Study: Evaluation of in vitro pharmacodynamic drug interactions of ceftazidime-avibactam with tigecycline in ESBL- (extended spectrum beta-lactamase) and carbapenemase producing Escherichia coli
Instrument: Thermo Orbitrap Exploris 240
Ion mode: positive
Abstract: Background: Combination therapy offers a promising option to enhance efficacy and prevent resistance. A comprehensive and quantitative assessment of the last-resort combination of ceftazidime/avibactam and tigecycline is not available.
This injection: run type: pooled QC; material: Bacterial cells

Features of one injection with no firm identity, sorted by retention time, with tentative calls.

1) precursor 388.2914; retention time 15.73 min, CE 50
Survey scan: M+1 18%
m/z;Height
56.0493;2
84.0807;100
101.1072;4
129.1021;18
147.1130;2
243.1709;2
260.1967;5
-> Fragment formulas: 129.1021 C6H13N2O+, 84.0807 C5H10N+. C18H38N5O4+; most likely C18H37N5O4 as [M+H]+. No structure assigned. (p = 0.98).
Chance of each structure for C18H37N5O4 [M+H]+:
- lysylleucyllysine, CC(C)CC(NC(=O)C(N)CCCCN)C(=O)NC(CCCCN)C(=O)O, p=0.13
- leucyllysyllysine, CC(C)CC(N)C(=O)NC(CCCCN)C(=O)NC(CCCCN)C(=O)O, p=0.04
- lysylisoleucyllysine, CCC(C)C(NC(=O)C(N)CCCCN)C(=O)NC(CCCCN)C(=O)O, p=0.04
- not listed, p=0.79

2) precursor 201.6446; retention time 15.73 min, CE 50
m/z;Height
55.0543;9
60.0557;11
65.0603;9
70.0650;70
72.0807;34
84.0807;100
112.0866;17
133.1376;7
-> Formula: undetermined. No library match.

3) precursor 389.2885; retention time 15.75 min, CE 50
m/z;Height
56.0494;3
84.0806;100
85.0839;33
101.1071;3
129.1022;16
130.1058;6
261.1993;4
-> Low-mass fragments fit 129.1022 C6H13N2O+, 84.0806 C5H10N+. Often a marker: 84.0806 (lysine or pipecolate immonium); isomers are possible. Formula: undetermined. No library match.

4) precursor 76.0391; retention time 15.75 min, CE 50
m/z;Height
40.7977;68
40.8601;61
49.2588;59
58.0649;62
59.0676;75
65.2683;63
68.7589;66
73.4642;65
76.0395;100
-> Ion formula probably C2H6NO2+. Much of the strong signal is not assigned to this ion.

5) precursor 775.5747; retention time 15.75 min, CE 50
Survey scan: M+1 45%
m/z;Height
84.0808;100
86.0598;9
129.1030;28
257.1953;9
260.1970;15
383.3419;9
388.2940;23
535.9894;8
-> Ion formula probably C36H75N10O8+. (p = 0.68)

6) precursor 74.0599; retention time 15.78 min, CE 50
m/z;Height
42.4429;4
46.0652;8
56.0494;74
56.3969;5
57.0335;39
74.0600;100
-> Losses from the precursor: NH3 to 57.0335, H2O to 56.0494, CO to 46.0652. C3H8NO+; most likely C3H7NO as [M+H]+. No structure assigned. (p = 0.89).
Chance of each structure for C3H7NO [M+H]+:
- Aminoacetone, CC(=O)CN, p=0.39
- Propanamide, CCC(N)=O, p=0.09
- 2-aminoprop-2-en-1-ol, C=C(N)CO, p=0.03
- not listed, p=0.49

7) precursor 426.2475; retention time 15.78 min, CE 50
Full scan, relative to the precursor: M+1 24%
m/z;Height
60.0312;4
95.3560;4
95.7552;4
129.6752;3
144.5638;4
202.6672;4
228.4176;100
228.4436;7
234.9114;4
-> Ion formula C18H37KN5O4+; adduct and structure open. This ion alone may not settle the call. Much of the strong signal is not assigned to this ion.

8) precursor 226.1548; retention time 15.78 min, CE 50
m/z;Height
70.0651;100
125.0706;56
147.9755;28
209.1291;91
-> Losses from the precursor: NH3 to 209.1291. C11H20N3O2+; most likely C11H19N3O2 as [M+H]+. No structure assigned. (p = 0.72) The spectrum may be mixed.

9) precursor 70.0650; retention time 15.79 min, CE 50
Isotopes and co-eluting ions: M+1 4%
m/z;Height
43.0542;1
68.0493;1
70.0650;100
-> Losses from the precursor: HCN to 43.0542. Ion formula C4H8N+; adduct and structure open. (p = 0.99)

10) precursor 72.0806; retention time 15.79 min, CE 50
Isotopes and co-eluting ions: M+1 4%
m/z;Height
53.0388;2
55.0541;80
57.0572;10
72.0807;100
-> Losses from the precursor: NH3 to 55.0541. Ion formula C4H10N+; adduct and structure open. (p = 1.00)

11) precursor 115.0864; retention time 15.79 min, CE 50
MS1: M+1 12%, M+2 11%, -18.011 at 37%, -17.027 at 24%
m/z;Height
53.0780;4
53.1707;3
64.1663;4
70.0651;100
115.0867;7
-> Losses from the precursor: CH3NO to 70.0651. Ion formula C5H11N2O+; adduct and structure open. Likely class: Carboxylic acids and derivatives. A better scan would help confirm this. (p = 0.98).
Chance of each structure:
- Ornithine, NCCCC(N)C(=O)O as [M+H-H2O]+, p=0.30
- prolinamide, NC(=O)C1CCCN1 as [M+H]+, p=0.08
- 3-aminopiperidin-2-one, NC1CCCNC1=O as [M+H]+, p=0.04
- not listed, p=0.58

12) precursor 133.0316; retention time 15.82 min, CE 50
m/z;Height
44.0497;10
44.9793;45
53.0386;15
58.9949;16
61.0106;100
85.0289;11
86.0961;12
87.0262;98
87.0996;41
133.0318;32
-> Losses from the precursor: CH2O2 to 87.0262. Low-mass fragments fit 53.0386 C4H5+. Formula: undetermined. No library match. The spectrum may be mixed.

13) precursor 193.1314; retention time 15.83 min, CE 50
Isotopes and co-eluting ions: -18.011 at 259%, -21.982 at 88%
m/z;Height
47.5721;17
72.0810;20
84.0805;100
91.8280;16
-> Ion formula probably C9H18N2NaO+. This ion alone may not settle the call. (p = 0.75)

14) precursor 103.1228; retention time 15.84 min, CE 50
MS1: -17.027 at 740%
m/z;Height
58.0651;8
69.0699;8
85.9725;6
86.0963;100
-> Losses from the precursor: NH3 to 86.0963. [M+H]+ of C5H14N2, probably Cadaverine, NCCCCCN. Likely class: Organonitrogen compounds. (p = 0.75).
Chance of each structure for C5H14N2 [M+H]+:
- Cadaverine, NCCCCCN, p=0.75
- not listed, p=0.25

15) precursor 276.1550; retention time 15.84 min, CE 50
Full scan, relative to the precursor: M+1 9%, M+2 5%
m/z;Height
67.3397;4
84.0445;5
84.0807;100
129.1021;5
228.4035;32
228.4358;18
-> Peaks explained: 129.1021 C6H13N2O+, 84.0807 C5H10N+. [M+H]+ of C11H21N3O5; a weak lead is lysylglutamic acid, NCCCCC(N)C(=O)NC(CCC(=O)O)C(=O)O or something close to it. Likely class: Carboxylic acids and derivatives. (p = 0.53).
Chance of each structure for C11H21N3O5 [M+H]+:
- lysylglutamic acid, NCCCCC(N)C(=O)NC(CCC(=O)O)C(=O)O, p=0.53
- gamma-Glutamyllysine, NCCCCC(NC(=O)CCC(N)C(=O)O)C(=O)O, p=0.03
- not listed, p=0.44

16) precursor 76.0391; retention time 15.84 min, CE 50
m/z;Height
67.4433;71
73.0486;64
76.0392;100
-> Ion formula probably C2H6NO2+. A better scan would help confirm this.

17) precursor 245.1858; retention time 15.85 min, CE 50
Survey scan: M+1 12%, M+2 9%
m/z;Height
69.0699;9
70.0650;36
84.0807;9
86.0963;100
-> Assigned ions: 86.0963 C5H12N+, 84.0807 C5H10N+, 70.0650 C4H8N+, 69.0699 C5H9+. [M+H]+ of C12H24N2O3; a weak lead is H-Leu-Ile-OH, CCC(C)C(NC(=O)C(N)CC(C)C)C(=O)O or something close to it. Likely class: Carboxylic acids and derivatives. (p = 0.58)

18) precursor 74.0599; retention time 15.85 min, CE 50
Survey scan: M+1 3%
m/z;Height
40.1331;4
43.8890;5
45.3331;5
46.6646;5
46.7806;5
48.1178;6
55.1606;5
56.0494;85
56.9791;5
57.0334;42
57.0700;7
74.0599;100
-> Losses from the precursor: NH3 to 57.0334, H2O to 56.0494. C3H8NO+; most likely C3H7NO as [M+H]+. No structure assigned. (p = 0.92).
Chance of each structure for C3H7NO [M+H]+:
- Aminoacetone, CC(=O)CN, p=0.46
- not listed, p=0.54

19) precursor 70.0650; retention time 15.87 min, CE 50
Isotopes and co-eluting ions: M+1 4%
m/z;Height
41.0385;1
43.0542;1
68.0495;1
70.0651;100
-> Losses from the precursor: HCN to 43.0542. Ion formula C4H8N+; adduct and structure open. (p = 0.99)

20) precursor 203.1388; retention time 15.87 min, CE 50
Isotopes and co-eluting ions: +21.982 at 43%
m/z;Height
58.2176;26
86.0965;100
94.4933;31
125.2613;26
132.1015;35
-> C9H19N2O3+; most likely C9H18N2O3 as [M+H]+. No structure assigned. Likely class: Carboxylic acids and derivatives. (p = 0.98).
Chance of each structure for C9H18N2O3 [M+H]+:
- Ala-Leu, CC(C)CC(NC(=O)C(C)N)C(=O)O, p=0.39
- Ala-Ile, CCC(C)C(NC(=O)C(C)N)C(=O)O, p=0.10
- not listed, p=0.51

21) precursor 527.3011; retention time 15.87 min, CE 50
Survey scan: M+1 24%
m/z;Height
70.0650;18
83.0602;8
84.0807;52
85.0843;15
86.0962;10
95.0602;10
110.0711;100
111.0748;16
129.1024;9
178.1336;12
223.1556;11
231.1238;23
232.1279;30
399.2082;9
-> C23H40N7O7+; most likely C23H39N7O7 as [M+H]+. No structure assigned. Likely class: Polypeptides. The selected precursor is its M+1 isotope peak. (p = 0.93)

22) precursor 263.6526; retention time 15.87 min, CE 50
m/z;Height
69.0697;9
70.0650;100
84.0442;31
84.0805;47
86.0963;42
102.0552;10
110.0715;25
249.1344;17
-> Formula: undetermined. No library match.

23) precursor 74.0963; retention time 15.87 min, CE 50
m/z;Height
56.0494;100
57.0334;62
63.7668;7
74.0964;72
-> Ion formula C4H12N+; adduct and structure open. The spectrum may be mixed.

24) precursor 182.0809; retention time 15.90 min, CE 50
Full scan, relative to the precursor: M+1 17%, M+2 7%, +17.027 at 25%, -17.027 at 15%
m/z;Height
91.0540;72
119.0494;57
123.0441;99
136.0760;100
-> Losses from the precursor: CH2O2 to 136.0760. [M+H]+ of C9H11NO3; a weak lead is Tyrosine, NC(Cc1ccc(O)cc1)C(=O)O or something close to it. (p = 0.59).
Chance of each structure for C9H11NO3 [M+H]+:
- Tyrosine, NC(Cc1ccc(O)cc1)C(=O)O, p=0.48
- 3-Hydroxyphenylalanine, NC(Cc1cccc(O)c1)C(=O)O, p=0.06
- o-Tyrosine, NC(Cc1ccccc1O)C(=O)O, p=0.05
- not listed, p=0.41

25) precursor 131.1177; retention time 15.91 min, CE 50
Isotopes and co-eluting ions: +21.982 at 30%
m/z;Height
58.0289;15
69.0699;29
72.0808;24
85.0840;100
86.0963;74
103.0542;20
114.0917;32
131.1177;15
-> Losses from the precursor: NH3 to 114.0917, CH3NO to 86.0963. Ion formula C6H15N2O+; adduct and structure open. Likely class: Carboxylic acids and derivatives. (p = 1.00)

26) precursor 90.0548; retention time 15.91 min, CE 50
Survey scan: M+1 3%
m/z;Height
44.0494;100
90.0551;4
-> Losses from the precursor: CH2O2 to 44.0494. C3H8NO2+; most likely C3H7NO2 as [M+H]+. No structure assigned. (p = 0.76).
Chance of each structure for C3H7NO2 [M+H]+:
- Alanine, CC(N)C(=O)O, p=0.30
- not listed, p=0.70

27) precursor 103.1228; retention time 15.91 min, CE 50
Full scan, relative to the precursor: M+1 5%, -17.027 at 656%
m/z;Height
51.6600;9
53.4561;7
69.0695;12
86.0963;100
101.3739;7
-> Losses from the precursor: NH3 to 86.0963. Cadaverine, NCCCCCN; C5H14N2, [M+H]+. No standard was run. Likely class: Organonitrogen compounds. (p = 0.91).
Chance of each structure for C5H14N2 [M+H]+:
- Cadaverine, NCCCCCN, p=0.91
- not listed, p=0.09

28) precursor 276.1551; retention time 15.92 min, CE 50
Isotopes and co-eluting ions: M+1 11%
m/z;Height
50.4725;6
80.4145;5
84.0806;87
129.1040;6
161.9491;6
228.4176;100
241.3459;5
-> Ion formula probably C11H22N3O5+. Much of the strong signal is not assigned to this ion.

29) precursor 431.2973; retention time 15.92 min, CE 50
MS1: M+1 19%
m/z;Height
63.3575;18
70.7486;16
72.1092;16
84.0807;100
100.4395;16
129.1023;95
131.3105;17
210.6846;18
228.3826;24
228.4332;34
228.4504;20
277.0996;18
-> Ion formula C19H39N6O5+; adduct and structure open. A better scan would help confirm this. Much of the strong signal is not assigned to this ion.
